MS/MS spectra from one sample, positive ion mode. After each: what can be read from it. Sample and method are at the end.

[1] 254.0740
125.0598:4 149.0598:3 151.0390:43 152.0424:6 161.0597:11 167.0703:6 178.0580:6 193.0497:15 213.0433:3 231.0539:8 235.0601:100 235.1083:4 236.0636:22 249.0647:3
C12H13O6+; most likely C12H12O6 as [M+H]+. No structure assigned. The selected precursor is its M+1 isotope peak. (p = 0.70). Retention 2.9 min.

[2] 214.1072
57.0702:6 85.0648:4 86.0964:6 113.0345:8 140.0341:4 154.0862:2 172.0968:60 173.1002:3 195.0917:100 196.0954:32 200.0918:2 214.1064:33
Ion formula probably C10H16NO4+. Retention 2.9 min.

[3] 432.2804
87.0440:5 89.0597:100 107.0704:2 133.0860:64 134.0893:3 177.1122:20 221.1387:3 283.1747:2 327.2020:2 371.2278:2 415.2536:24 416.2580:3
Likely Nonaethylene glycol, OCCOCCOCCOCCOCCOCCOCCOCCOCCO (C18H38O10, [M+NH4]+). Class: Organooxygen compounds. (p = 0.88). Retention 2.9 min.
Ranked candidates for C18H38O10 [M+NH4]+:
Nonaethylene glycol, OCCOCCOCCOCCOCCOCCOCCOCCOCCO 88%
none of these 12%
Peaks:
87.0440 = C4H7O2+
89.0597 = C4H9O2+ (*CCOCCO)
177.1122 = C8H17O4+ (*CCOCCOCCOCCO)
415.2536 = C18H39O10+ (loss of NH3)

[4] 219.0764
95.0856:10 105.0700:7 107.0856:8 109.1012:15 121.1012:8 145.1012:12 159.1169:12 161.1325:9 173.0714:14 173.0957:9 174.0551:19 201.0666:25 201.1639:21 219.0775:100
Composition C11H11N2O3+; not identified further. This scan alone may not settle the call. Retention 2.9 min.

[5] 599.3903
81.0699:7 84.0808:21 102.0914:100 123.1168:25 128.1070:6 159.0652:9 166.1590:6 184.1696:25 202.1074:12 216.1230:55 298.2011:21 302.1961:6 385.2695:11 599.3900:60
Formula candidates: C31H55N2O9+, score 0.67. If C31H55N2O9+: assigned ions: 385.2695 C20H37N2O5+, 302.1961 C15H28NO5+, 298.2011 C16H28NO4+, 216.1230 C10H18NO4+, 202.1074 C9H16NO4+, 184.1696 C11H22NO+, 166.1590 C11H20N+, 159.0652 C7H11O4+, 128.1070 C7H14NO+, 123.1168 C9H15+, 102.0914 C5H12NO+, 84.0808 C5H10N+, 81.0699 C6H9+. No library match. Retention 2.9 min.

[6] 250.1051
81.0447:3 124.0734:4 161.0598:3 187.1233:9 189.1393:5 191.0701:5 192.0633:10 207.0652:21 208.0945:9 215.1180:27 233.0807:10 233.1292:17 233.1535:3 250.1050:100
Ion formula probably C11H17NNaO4+. This scan alone may not settle the call. Retention 2.9 min.

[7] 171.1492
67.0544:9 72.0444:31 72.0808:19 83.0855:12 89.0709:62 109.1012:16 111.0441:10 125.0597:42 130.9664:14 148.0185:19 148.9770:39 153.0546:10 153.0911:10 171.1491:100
C9H19N2O+; most likely C9H18N2O as [M+H]+. No structure assigned. (p = 0.78). Retention 2.9 min.
Peaks:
67.0544 = C5H7+
72.0444 = C3H6NO+ (loss of C6H13N)
72.0808 = C4H10N+ (loss of C5H9NO)
83.0855 = C6H11+ (loss of C3H8N2O)
89.0709 = C3H9N2O+ (loss of C6H10)
109.1012 = C8H13+ (loss of CH6N2O)
171.1491 = C9H19N2O+ (precursor)

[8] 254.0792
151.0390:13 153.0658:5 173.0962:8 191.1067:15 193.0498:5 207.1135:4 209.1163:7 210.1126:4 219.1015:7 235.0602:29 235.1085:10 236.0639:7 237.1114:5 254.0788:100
Ion formula probably C10H17KNO4+. Another ion of the same compound would help confirm this. Retention 2.9 min.

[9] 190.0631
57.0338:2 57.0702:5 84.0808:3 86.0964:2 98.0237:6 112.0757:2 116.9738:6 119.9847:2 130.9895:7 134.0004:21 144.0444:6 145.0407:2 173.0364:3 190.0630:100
C8H13ClNO2+; most likely C8H12ClNO2 as [M+H]+. No structure assigned. (p = 0.86). Retention 3.0 min.
Peaks:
57.0338 = C3H5O+
57.0702 = C4H9+
84.0808 = C5H10N+
86.0964 = C5H12N+
98.0237 = C4H4NO2+ (loss of C4H9Cl)
112.0757 = C6H10NO+ (loss of C2H3ClO)
116.9738 = C4H2ClO2+ (loss of C4H11N)
119.9847 = C3H3ClNO2+ (loss of C5H10)
130.9895 = C5H4ClO2+ (loss of C3H9N)
134.0004 = C4H5ClNO2+ (loss of C4H8)
145.0407 = C7H10ClO+ (loss of CH3NO)
173.0364 = C8H10ClO2+ (loss of NH3)
190.0630 = C8H13ClNO2+ (precursor)

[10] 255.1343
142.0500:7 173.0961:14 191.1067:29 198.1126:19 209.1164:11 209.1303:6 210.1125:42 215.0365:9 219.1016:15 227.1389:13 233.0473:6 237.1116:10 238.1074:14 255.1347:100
C12H19N2O4+; most likely C12H18N2O4 as [M+H]+. No structure assigned. (p = 0.86). Retention 3.0 min.
Peaks:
142.0500 = C6H8NO3+
198.1126 = C10H16NO3+ (loss of C2H3NO)
210.1125 = C11H16NO3+ (loss of CH3NO)
227.1389 = C11H19N2O3+ (loss of CO)
238.1074 = C12H16NO4+ (loss of NH3)
255.1347 = C12H19N2O4+ (precursor)

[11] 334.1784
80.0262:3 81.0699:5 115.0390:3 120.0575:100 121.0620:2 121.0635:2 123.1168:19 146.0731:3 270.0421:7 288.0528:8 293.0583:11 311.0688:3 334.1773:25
C16H29ClNO4+; most likely C16H28ClNO4 as [M+H]+. No structure assigned. (p = 0.75). Retention 3.0 min.
Ranked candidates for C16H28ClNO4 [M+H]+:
CC1(C)CC(OC(=O)CCCC(=O)O)CC(C)(C)N1CCCl (in silico) 14%
none of these 86%
Peaks:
81.0699 = C6H9+
120.0575 = C5H11ClN+
123.1168 = C9H15+
334.1773 = C16H29ClNO4+ (precursor)

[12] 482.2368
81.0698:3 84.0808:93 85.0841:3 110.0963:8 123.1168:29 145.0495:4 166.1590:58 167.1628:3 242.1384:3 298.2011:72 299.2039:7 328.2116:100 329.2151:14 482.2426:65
C22H37NNaO9+; most likely C22H37NO9 as [M+Na]+. No structure assigned. Another ion of the same compound would help confirm this. (p = 0.81). Retention 3.0 min.
Peaks:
84.0808 = C5H10N+
110.0963 = C7H12N+
123.1168 = C9H15+
166.1590 = C11H20N+
298.2011 = C16H28NO4+
328.2116 = C17H30NO5+

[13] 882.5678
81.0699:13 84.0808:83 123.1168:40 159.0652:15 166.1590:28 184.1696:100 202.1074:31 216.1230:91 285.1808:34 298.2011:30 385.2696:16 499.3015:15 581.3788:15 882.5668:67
By mass alone: 166.1590 C11H20N+, 159.0652 C7H11O4+, 123.1168 C9H15+, 84.0808 C5H10N+, 81.0699 C6H9+. No formula scored well. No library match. Retention 3.0 min.

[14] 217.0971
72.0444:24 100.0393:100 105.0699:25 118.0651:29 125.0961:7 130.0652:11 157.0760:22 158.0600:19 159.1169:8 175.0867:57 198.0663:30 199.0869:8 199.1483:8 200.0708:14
[M+H]+ of C12H12N2O2; best candidate, uncertain: N-Acetyl-beta-oxotryptamine, CC(=O)NCC(=O)c1c[nH]c2ccccc12. Class: Indoles and derivatives. (p = 0.66). Retention 3.0 min.
Ranked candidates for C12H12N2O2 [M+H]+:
N-Acetyl-beta-oxotryptamine, CC(=O)NCC(=O)c1c[nH]c2ccccc12 66%
N-[(1S)-1-(1H-indol-3-yl)-2-oxoethyl]acetamide, CC(=O)NC(C=O)c1c[nH]c2ccccc12 4%
none of these 30%
Peaks:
72.0444 = C3H6NO+
100.0393 = C4H6NO2+
105.0699 = C8H9+
118.0651 = C8H8N+ (loss of C4H5NO2)
130.0652 = C9H8N+ (loss of C3H5NO2)
157.0760 = C10H9N2+ (loss of C2H4O2)
158.0600 = C10H8NO+ (loss of C2H5NO)
175.0867 = C10H11N2O+ (loss of C2H2O)
199.0869 = C12H11N2O+ (loss of H2O)
200.0708 = C12H10NO2+ (loss of NH3)

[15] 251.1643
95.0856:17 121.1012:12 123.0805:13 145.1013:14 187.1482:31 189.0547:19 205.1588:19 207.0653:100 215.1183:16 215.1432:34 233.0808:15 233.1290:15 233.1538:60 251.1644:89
Composition C15H23O3+; not identified further. (p = 1.00). Retention 3.0 min.
Peaks:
95.0856 = C7H11+
123.0805 = C8H11O+
145.1013 = C11H13+
187.1482 = C14H19+ (loss of CH2O2 + H2O)
205.1588 = C14H21O+ (loss of CH2O2)
215.1432 = C15H19O+ (loss of 2 H2O)
233.1538 = C15H21O2+ (loss of H2O)
251.1644 = C15H23O3+ (precursor)

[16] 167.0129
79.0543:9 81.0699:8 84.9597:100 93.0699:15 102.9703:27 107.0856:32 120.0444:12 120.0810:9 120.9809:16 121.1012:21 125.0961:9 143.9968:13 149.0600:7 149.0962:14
Likely inorganic or metal-containing ion. This scan alone may not settle the call. (p = 0.78). Retention 3.0 min.

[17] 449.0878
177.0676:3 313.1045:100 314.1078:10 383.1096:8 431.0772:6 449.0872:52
[M+Na]+ of C19H22O9S; best candidate, uncertain: Cyclosulfoxicurvularin, CC1CCCC2C(C(=O)c3c(O)cc(O)cc3CC(=O)O1)C(O)(C(=O)O)C[S+]2[O-]. (p = 0.68). Retention 3.1 min.
Ranked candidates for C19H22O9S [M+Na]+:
Cyclosulfoxicurvularin, CC1CCCC2C(C(=O)c3c(O)cc(O)cc3CC(=O)O1)C(O)(C(=O)O)C[S+]2[O-] 68%
CC1CCCC(S(=O)CC(=O)C(=O)O)CC(=O)c2c(O)cc(O)cc2CC(=O)O1 (in silico) 3%
none of these 29%
Peaks:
313.1045 = C16H18NaO5+
383.1096 = C19H20NaO7+ (loss of H2O2S)
431.0772 = C19H20NaO8S+ (loss of H2O)
449.0872 = C19H22NaO9S+ (precursor)

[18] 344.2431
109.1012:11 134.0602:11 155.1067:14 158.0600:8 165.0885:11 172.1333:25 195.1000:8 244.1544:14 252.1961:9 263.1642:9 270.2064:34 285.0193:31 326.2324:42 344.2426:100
Ion formula probably C18H34NO5+. This scan alone may not settle the call. (p = 0.80). Retention 3.1 min.
Peaks:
109.1012 = C8H13+
134.0602 = C8H8NO+
155.1067 = C9H15O2+
158.0600 = C10H8NO+
172.1333 = C9H18NO2+
244.1544 = C12H22NO4+
252.1961 = C15H26NO2+ (loss of C3H8O3)
263.1642 = C16H23O3+ (loss of C2H11NO2)
270.2064 = C15H28NO3+ (loss of C3H6O2)
326.2324 = C18H32NO4+ (loss of H2O)
344.2426 = C18H34NO5+ (precursor)

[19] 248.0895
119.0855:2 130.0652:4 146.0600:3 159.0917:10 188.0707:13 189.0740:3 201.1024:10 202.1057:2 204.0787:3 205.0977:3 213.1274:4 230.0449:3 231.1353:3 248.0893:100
Composition C11H15NNaO4+; not identified further. Another ion of the same compound would help confirm this. Retention 3.1 min.

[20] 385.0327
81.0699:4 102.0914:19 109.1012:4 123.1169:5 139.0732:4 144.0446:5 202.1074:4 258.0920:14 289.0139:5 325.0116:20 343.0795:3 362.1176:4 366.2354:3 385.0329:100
C14H16Cl2N2NaO5+; most likely C14H16Cl2N2O5 as [M+Na]+. No structure assigned. Another ion of the same compound would help confirm this. (p = 0.72). Retention 3.1 min.
Peaks:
81.0699 = C6H9+
102.0914 = C5H12NO+
109.1012 = C8H13+
123.1169 = C9H15+
139.0732 = C6H12NaO2+
144.0446 = C9H6NO+
202.1074 = C9H16NO4+
289.0139 = C11H11Cl2N2O3+ (loss of C3H5NaO2)
325.0116 = C12H12Cl2N2NaO3+ (loss of C2H4O2)
385.0329 = C14H16Cl2N2NaO5+ (precursor)

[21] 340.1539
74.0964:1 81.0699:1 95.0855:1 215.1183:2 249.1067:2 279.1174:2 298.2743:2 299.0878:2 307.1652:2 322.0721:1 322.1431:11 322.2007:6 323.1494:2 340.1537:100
Ion formula probably C20H22NO4+. This scan alone may not settle the call. Retention 3.1 min.

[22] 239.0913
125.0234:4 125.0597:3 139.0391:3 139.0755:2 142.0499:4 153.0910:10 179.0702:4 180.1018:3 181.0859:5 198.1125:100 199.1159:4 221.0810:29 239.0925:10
C12H15O5+; most likely C12H14O5 as [M+H]+. No structure assigned. Some main peaks are unassigned, so the spectrum may be mixed. Retention 3.1 min.

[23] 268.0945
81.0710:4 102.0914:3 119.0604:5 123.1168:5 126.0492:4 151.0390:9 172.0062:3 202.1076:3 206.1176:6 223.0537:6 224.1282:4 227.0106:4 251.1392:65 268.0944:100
Ion formula probably C11H19KNO4+. Another ion of the same compound would help confirm this. Retention 3.2 min.

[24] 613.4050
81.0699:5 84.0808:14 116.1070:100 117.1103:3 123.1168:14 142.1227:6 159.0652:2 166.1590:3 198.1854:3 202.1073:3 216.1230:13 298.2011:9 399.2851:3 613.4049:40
C32H57N2O9+; most likely C32H56N2O9 as [M+H]+. No structure assigned. (p = 0.78). Retention 3.2 min.
Peaks:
81.0699 = C6H9+
84.0808 = C5H10N+
116.1070 = C6H14NO+
123.1168 = C9H15+
142.1227 = C8H16NO+
216.1230 = C10H18NO4+
298.2011 = C16H28NO4+
613.4049 = C32H57N2O9+ (precursor)

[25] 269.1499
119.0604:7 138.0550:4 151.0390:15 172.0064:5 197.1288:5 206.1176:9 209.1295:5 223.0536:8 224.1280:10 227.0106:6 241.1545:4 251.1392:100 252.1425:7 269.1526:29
C13H21N2O4+; most likely C13H20N2O4 as [M+H]+. No structure assigned. (p = 0.84). Retention 3.2 min.
Peaks:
119.0604 = C7H7N2+
138.0550 = C7H8NO2+
151.0390 = C8H7O3+
197.1288 = C10H17N2O2+ (loss of C3H4O2)
206.1176 = C12H16NO2+ (loss of CH5NO2)
209.1295 = C11H17N2O2+ (loss of C2H4O2)
224.1280 = C12H18NO3+ (loss of CH3NO)
241.1545 = C12H21N2O3+ (loss of CO)
251.1392 = C13H19N2O3+ (loss of H2O)
269.1526 = C13H21N2O4+ (precursor)

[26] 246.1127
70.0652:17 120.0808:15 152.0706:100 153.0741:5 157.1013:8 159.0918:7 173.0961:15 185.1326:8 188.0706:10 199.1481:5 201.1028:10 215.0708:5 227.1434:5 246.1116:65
Ion formula probably C14H16NO3+. This scan alone may not settle the call. (p = 0.89). Retention 3.2 min.
Peaks:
70.0652 = C4H8N+
120.0808 = C8H10N+
152.0706 = C8H10NO2+ (loss of C6H6O)
157.1013 = C12H13+ (loss of C2H3NO3)
173.0961 = C12H13O+ (loss of C2H3NO2)
188.0706 = C11H10NO2+ (loss of C3H6O)
215.0708 = C13H11O3+ (loss of CH5N)
246.1116 = C14H16NO3+ (precursor)

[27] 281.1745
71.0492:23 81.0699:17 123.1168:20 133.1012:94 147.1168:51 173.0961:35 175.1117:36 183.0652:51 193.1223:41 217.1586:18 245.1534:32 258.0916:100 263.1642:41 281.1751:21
C16H25O4+; most likely C16H24O4 as [M+H]+. No structure assigned. (p = 0.74). Retention 3.2 min.
Ranked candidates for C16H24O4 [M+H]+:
CC1CCCC=CC2CC(O)CC2C(O)C=CC(=O)O1 12%
none of these 88%
Peaks:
71.0492 = C4H7O+
81.0699 = C6H9+
123.1168 = C9H15+
175.1117 = C12H15O+
183.0652 = C9H11O4+ (loss of C7H14)
193.1223 = C12H17O2+ (loss of C4H8O2)
217.1586 = C15H21O+ (loss of CH2O2 + H2O)
245.1534 = C16H21O2+ (loss of 2 H2O)
263.1642 = C16H23O3+ (loss of H2O)
281.1751 = C16H25O4+ (precursor)

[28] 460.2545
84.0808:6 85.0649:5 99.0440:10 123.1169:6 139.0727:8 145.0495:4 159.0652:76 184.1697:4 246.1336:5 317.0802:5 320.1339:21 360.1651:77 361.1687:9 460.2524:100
C22H38NO9+; most likely C22H37NO9 as [M+H]+. No structure assigned. (p = 0.78). Retention 3.2 min.
Ranked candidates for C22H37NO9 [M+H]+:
COC(=O)CCC(=O)OCCOC(=O)CCC(=O)OCCN1C(C)(C)CC(O)CC1(C)C (in silico) 18%
none of these 82%
Peaks:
84.0808 = C5H10N+
85.0649 = C5H9O+
99.0440 = C5H7O2+
123.1169 = C9H15+
145.0495 = C6H9O4+
159.0652 = C7H11O4+
184.1697 = C11H22NO+
246.1336 = C11H20NO5+
320.1339 = C13H22NO8+
360.1651 = C16H26NO8+
460.2524 = C22H38NO9+ (precursor)

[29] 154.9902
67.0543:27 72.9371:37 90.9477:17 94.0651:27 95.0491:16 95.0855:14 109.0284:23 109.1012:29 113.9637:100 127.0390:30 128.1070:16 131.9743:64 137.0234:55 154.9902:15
Likely iron adduct ion: FeC4H7N2O+. (p = 0.93). Retention 3.2 min.

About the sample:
Organism: Alternaria
Mass spectrometer: Q Exactive
Extract: ethyl acetate
Time: 3 weeks
Material: fungal culture extract
Method: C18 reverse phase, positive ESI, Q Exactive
Title: Chemical and Genetic Fungal Diversity
Keywords: LCMS, ALTERNARIA
